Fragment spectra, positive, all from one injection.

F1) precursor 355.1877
strong (>30%): 355.1898 [precursor]
medium (5-30%): 295.1690 [C20H23O2+ loss of C2H4O2] 313.1807 [C20H25O3+ loss of C2H2O]
weak (<5%): 107.0882 173.1361 203.1458 209.0820 [C11H13O4+] 211.1099 [C15H15O+] 217.1193 [C14H17O2+] 249.1684 253.1212 [C17H17O2+] 267.1731 [C19H23O+ loss of C3H4O3] 277.1566 [C20H21O+ loss of C2H6O3] 314.1913
Annotation: The ion is C22H27O4+. A better scan would help confirm this. Estimated probability 0.91. RT 9.9 min.

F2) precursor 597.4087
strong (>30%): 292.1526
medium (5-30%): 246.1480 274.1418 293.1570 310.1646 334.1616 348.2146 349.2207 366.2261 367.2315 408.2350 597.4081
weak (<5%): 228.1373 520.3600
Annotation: Ion formula probably C35H58NaO6+. Another ion of the same compound would help confirm this. Much of the strong signal is not assigned to this ion. RT 9.9 min.

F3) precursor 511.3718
strong (>30%): 248.1268 [C14H18NO3+] 266.1371 [C14H20NO4+] 322.2002 [C18H28NO4+]
medium (5-30%): 267.1404 304.1913 323.2025 378.2634 [C22H36NO4+] 434.3267 [C26H44NO4+ loss of C2H7NO2] 511.3702 [precursor]
weak (<5%): 202.1230 [C13H16NO+] 249.1295 379.2683 435.3289 494.3479
Annotation: Ion formula probably C28H51N2O6+. Estimated probability 0.68. RT 9.8 min.

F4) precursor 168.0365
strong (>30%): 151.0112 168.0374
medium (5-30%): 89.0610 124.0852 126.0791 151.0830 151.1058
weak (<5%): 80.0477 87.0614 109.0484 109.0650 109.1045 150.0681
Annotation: Candidate ion formulas, none certain: C4H7N3NaO3+, score 0.08. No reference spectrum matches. RT 10.2 min.

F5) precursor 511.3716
strong (>30%): 248.1267 [C14H18NO3+] 266.1381 [C14H20NO4+] 322.1997 [C18H28NO4+]
medium (5-30%): 202.1221 [C13H16NO+] 249.1319 267.1404 323.2025 378.2634 [C22H36NO4+] 379.2668 434.3251 [C26H44NO4+ loss of C2H7NO2] 435.3285 494.3458 [C28H48NO6+ loss of NH3] 511.3723 [precursor]
weak (<5%): 304.1893
Annotation: Ion formula probably C28H51N2O6+. Estimated probability 0.68. RT 9.7 min.

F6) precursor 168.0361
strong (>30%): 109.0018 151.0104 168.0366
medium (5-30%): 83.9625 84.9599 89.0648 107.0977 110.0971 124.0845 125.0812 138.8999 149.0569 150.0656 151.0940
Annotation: Precursor loses NH3 to 151.0104. No confident formula. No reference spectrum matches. RT 10.2 min.

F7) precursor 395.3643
strong (>30%): 395.3691 [precursor]
medium (5-30%): 109.1022 [C8H13+] 135.1189 147.1160 [C11H15+] 159.1137 161.1322 [C12H17+] 173.1317 [C13H17+] 175.1483 [C13H19+] 201.1609 255.2069 271.2436 [C20H31+] 283.2426 [C21H31+] 297.2569 [C22H33+ loss of C7H14] 298.2561
Annotation: Ion formula probably C29H47+. Estimated probability 0.69. RT 10.0 min.

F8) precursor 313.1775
strong (>30%): 313.1785 [precursor]
medium (5-30%): 109.1006 [C8H13+] 123.0786 [C8H11O+] 168.0364 171.0802 [C12H11O+] 189.1281 [C13H17O+] 191.1054 [C12H15O2+] 207.1186 [C16H15+] 217.1215 [C14H17O2+ loss of C6H8O] 225.1247 [C16H17O+ loss of C4H8O2] 253.1184 267.1714 [C19H23O+ loss of CH2O2] 295.1683 [C20H23O2+ loss of H2O] 296.1680
Annotation: Ion formula probably C20H25O3+. Estimated probability 0.76. RT 9.8 min.

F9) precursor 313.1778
strong (>30%): 313.1782 [precursor]
medium (5-30%): 123.0808 [C8H11O+] 171.0794 [C12H11O+] 225.1269 [C16H17O+ loss of C4H8O2] 267.1708 [C19H23O+ loss of CH2O2] 295.1674 [C20H23O2+ loss of H2O]
weak (<5%): 123.0444 [C7H7O2+] 163.1098 [C11H15O+] 207.1153 [C16H15+] 211.1090 [C15H15O+] 217.1196 [C14H17O2+ loss of C6H8O] 253.1209 [C17H17O2+ loss of C3H8O] 277.1564 [C20H21O+ loss of 2 H2O] 296.1729
Annotation: Ion formula probably C20H25O3+. A better scan would help confirm this. Estimated probability 0.75. RT 9.9 min.

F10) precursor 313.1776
strong (>30%): 313.1788 [precursor]
medium (5-30%): 123.0810 [C8H11O+] 163.1130 [C11H15O+] 199.1115 [C14H15O+] 207.1147 [C16H15+] 211.1124 [C15H15O+] 217.1217 [C14H17O2+ loss of C6H8O] 225.1245 [C16H17O+ loss of C4H8O2] 253.1229 [C17H17O2+ loss of C3H8O] 267.1743 [C19H23O+ loss of CH2O2] 285.1828 [C19H25O2+ loss of CO] 295.1671 [C20H23O2+ loss of H2O]
weak (<5%): 197.1288 277.1591 [C20H21O+ loss of 2 H2O]
Annotation: Ion formula probably C20H25O3+. A better scan would help confirm this. Estimated probability 0.78. RT 9.9 min.

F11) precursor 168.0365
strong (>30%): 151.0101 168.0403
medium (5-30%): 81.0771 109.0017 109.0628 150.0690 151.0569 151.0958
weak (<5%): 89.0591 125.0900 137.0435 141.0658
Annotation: Precursor loses NH3 to 151.0101. Candidate ion formulas, none certain: C4H7N3NaO3+, score 0.21. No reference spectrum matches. RT 10.0 min.

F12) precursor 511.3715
strong (>30%): 266.1372 [C14H20NO4+] 322.2002 [C18H28NO4+]
medium (5-30%): 248.1267 [C14H18NO3+] 267.1386 323.2025 434.3249 [C26H44NO4+ loss of C2H7NO2]
weak (<5%): 202.1220 230.1174 249.1289 304.1885 324.2074
Annotation: Ion formula probably C28H51N2O6+. Estimated probability 0.68. RT 9.8 min.

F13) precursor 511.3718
strong (>30%): 266.1373 [C14H20NO4+] 322.2003 [C18H28NO4+]
medium (5-30%): 248.1268 [C14H18NO3+] 267.1421 304.1902 323.2034 378.2621 [C22H36NO4+] 434.3263 [C26H44NO4+ loss of C2H7NO2] 435.3286 511.3694 [precursor]
weak (<5%): 202.1197 249.1298 324.2074 494.3503
Annotation: Ion formula probably C28H51N2O6+. Estimated probability 0.68. RT 9.8 min.

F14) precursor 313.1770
strong (>30%): 313.1788 [precursor]
medium (5-30%): 121.0655 [C8H9O+] 123.0810 [C8H11O+] 171.0799 [C12H11O+] 207.1147 [C16H15+] 225.1282 [C16H17O+ loss of C4H8O2] 267.1717 [C19H23O+ loss of CH2O2] 277.1585 [C20H21O+ loss of 2 H2O] 285.1851 [C19H25O2+ loss of CO] 295.1691 [C20H23O2+ loss of H2O]
weak (<5%): 161.0972 [C11H13O+] 168.0346 195.1148 [C15H15+] 253.1176
Annotation: Ion formula probably C20H25O3+. Estimated probability 0.76. RT 10.0 min.

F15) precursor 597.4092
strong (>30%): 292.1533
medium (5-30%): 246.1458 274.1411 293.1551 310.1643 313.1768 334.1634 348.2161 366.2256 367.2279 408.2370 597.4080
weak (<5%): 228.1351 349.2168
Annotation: Ion formula probably C35H58NaO6+. Another ion of the same compound would help confirm this. Much of the strong signal is not assigned to this ion. RT 9.9 min.

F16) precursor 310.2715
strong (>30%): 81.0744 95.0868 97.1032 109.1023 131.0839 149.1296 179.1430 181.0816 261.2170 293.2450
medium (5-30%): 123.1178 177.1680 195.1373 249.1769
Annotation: Ion formula probably C19H36NO2+. Much of the strong signal is not assigned to this ion. RT 10.2 min.

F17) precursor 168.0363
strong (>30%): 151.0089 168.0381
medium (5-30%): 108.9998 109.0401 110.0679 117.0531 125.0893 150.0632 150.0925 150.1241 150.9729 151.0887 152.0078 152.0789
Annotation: Precursor loses NH3 to 151.0089. Fragments with one fitting formula: 117.0531 C5H9O3+. No confident formula. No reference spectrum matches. RT 10.2 min.

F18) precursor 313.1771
strong (>30%): 313.1786 [precursor]
medium (5-30%): 123.0817 [C8H11O+] 225.1251 [C16H17O+ loss of C4H8O2] 253.1189 [C17H17O2+ loss of C3H8O] 267.1722 [C19H23O+ loss of CH2O2] 277.1542 285.1839 [C19H25O2+ loss of CO] 295.1670 [C20H23O2+ loss of H2O] 296.1726
weak (<5%): 123.0431 [C7H7O2+] 163.1123 [C11H15O+] 207.1131 211.1102 [C15H15O+] 235.1105 [C17H15O+ loss of C3H10O2]
Annotation: Ion formula probably C20H25O3+. Estimated probability 0.76. RT 10.0 min.

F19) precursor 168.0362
strong (>30%): 151.0103 [C4H4N2NaO3+ loss of NH3] 168.0371 [precursor]
medium (5-30%): 82.0249 [C2H5NNaO+ loss of C2H2N2O2] 82.0411 [C3H4N3+ loss of CH3NaO3] 83.0416 89.0610 94.8820 107.0709 109.0036 [C4HN2O2+ loss of H6NNaO] 110.0699 125.0871 126.0657 140.0925 149.0883
Annotation: Ion formula probably C4H7N3NaO3+. Estimated probability 0.63. RT 10.2 min.
Candidates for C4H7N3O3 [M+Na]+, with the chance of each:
N-(carbamoylcarbamoyl)acetamide, CC(=O)NC(=O)NC(N)=O: 50%
none of these: 50%

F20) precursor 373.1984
strong (>30%): 217.1210 [C14H17O2+] 295.1671 [C20H23O2+ loss of C2H6O3] 313.1786 [C20H25O3+ loss of C2H4O2]
medium (5-30%): 123.0434 [C7H7O2+] 123.0799 [C8H11O+] 189.1306 191.1034 199.1101 [C14H15O+] 218.1246 225.1261 [C16H17O+] 267.1733 [C19H23O+] 296.1713 314.1830 355.1856 [C22H27O4+ loss of H2O]
Annotation: Ion formula probably C22H29O5+. Estimated probability 0.55. RT 9.9 min.

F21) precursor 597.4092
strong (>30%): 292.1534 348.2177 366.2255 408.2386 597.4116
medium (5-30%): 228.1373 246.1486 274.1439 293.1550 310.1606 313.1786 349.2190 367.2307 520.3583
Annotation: Ion formula probably C35H58NaO6+. Another ion of the same compound would help confirm this. Much of the strong signal is not assigned to this ion. RT 9.8 min.

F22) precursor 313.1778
strong (>30%): 313.1780 [precursor]
medium (5-30%): 123.0444 [C7H7O2+] 123.0805 [C8H11O+] 171.0805 [C12H11O+] 199.1117 [C14H15O+] 207.1156 [C16H15+] 211.1104 [C15H15O+] 217.1196 [C14H17O2+ loss of C6H8O] 225.1273 [C16H17O+ loss of C4H8O2] 267.1711 [C19H23O+ loss of CH2O2] 277.1581 [C20H21O+ loss of 2 H2O] 295.1660 [C20H23O2+ loss of H2O]
weak (<5%): 163.1098 [C11H15O+] 285.1829 [C19H25O2+ loss of CO]
Annotation: The ion is C20H25O3+. A better scan would help confirm this. Estimated probability 0.91. RT 9.9 min.

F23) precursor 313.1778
strong (>30%): 313.1787 [precursor]
medium (5-30%): 121.0650 [C8H9O+] 123.0805 [C8H11O+] 171.1162 [C13H15+] 211.1110 [C15H15O+] 217.1216 [C14H17O2+ loss of C6H8O] 225.1237 267.1723 [C19H23O+ loss of CH2O2] 277.1589 [C20H21O+ loss of 2 H2O] 285.1852 [C19H25O2+ loss of CO] 295.1684 [C20H23O2+ loss of H2O]
weak (<5%): 163.1092 171.0785 [C12H11O+] 212.1142
Annotation: Ion formula probably C20H25O3+. Estimated probability 0.76. RT 10.0 min.

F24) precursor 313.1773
strong (>30%): 313.1779 [precursor]
medium (5-30%): 171.0787 [C12H11O+] 207.1174 [C16H15+] 217.1198 [C14H17O2+ loss of C6H8O] 225.1248 [C16H17O+ loss of C4H8O2] 267.1719 [C19H23O+ loss of CH2O2] 295.1699 [C20H23O2+ loss of H2O]
weak (<5%): 121.0657 [C8H9O+] 123.0807 [C8H11O+] 161.0967 [C11H13O+] 163.1093 191.1067 [C12H15O2+] 199.1107 [C14H15O+] 213.1241
Annotation: Ion formula probably C20H25O3+. Estimated probability 0.75. RT 10.2 min.

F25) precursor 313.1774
strong (>30%): 313.1778 [precursor]
medium (5-30%): 123.0790 [C8H11O+] 163.1115 [C11H15O+] 171.0788 [C12H11O+] 191.1051 [C12H15O2+] 211.1107 [C15H15O+] 225.1244 [C16H17O+ loss of C4H8O2] 253.1194 [C17H17O2+ loss of C3H8O] 267.1719 [C19H23O+ loss of CH2O2] 277.1554 [C20H21O+ loss of 2 H2O] 295.1681 [C20H23O2+ loss of H2O]
weak (<5%): 173.0945 [C12H13O+] 207.1178 [C16H15+] 285.1824 [C19H25O2+ loss of CO]
Annotation: The ion is C20H25O3+. A better scan would help confirm this. Estimated probability 0.91. RT 10.2 min.

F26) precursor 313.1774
strong (>30%): 313.1790 [precursor]
medium (5-30%): 123.0822 163.1135 197.1330 [C15H17+] 217.1212 [C14H17O2+ loss of C6H8O] 225.1245 [C16H17O+ loss of C4H8O2] 267.1704 285.1829 [C19H25O2+ loss of CO] 295.1664 [C20H23O2+ loss of H2O] 296.1690
weak (<5%): 183.1120 211.1114 [C15H15O+] 223.1085 271.1339 [C17H19O3+ loss of C3H6]
Annotation: Ion formula probably C20H25O3+. Estimated probability 0.62. RT 10.0 min.

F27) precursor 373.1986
strong (>30%): 217.1209 [C14H17O2+] 295.1685 [C20H23O2+ loss of C2H6O3] 313.1781 [C20H25O3+ loss of C2H4O2]
medium (5-30%): 123.0423 [C7H7O2+] 123.0810 [C8H11O+] 149.0962 [C10H13O+] 159.0813 [C11H11O+] 199.1093 [C14H15O+] 218.1257 225.1237 253.1188 [C17H17O2+] 267.1682 296.1706 314.1805
Annotation: Ion formula probably C22H29O5+. Estimated probability 0.55. RT 9.9 min.

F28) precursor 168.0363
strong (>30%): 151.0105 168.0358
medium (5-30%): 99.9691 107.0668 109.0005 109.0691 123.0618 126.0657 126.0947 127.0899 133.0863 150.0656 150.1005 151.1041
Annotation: Precursor loses NH3 to 151.0105. Candidate ion formulas, none certain: C4H7N3NaO3+, score 0.08. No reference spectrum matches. RT 9.8 min.

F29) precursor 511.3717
strong (>30%): 266.1376 [C14H20NO4+] 322.1999 [C18H28NO4+]
medium (5-30%): 248.1262 [C14H18NO3+] 267.1404 304.1909 323.2037 434.3248 [C26H44NO4+ loss of C2H7NO2] 511.3712 [precursor]
weak (<5%): 202.1211 220.1334 230.1171 249.1284 378.2657 435.3281
Annotation: Ion formula probably C28H51N2O6+. Estimated probability 0.68. RT 9.8 min.

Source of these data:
Organism: Euphorbia milii
MS platform: Maxis II q-TOF
Preparation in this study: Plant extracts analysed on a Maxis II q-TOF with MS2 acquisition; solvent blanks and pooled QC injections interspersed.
This injection: material: stem
Title: Various plant parts
